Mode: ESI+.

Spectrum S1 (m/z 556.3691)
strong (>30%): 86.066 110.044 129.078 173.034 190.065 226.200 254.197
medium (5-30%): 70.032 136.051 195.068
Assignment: Unknown. It comes off at 4.3 min.

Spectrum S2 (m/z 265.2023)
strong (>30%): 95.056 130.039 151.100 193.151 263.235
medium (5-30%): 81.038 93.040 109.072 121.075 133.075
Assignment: Fragments with one fitting formula: 121.075 C7H9N2+. It comes off at 4.1 min.

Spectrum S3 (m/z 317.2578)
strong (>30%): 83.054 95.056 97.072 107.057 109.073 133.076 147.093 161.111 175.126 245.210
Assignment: Fragments with one fitting formula: 133.076 C8H9N2+. It comes off at 4.3 min.

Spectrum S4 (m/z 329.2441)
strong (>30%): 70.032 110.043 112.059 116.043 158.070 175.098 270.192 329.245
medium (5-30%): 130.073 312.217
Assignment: Mass differences fit NH3 to 312.217. It comes off at 3.7 min.

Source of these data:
Source: Paenibacillus
Acquired on: impact HD
Preparation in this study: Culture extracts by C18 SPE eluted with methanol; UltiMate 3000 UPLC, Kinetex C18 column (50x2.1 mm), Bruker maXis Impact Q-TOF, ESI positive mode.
Material: bacterial culture extract
Time: 48 h
Medium: Nutrient Broth
Project: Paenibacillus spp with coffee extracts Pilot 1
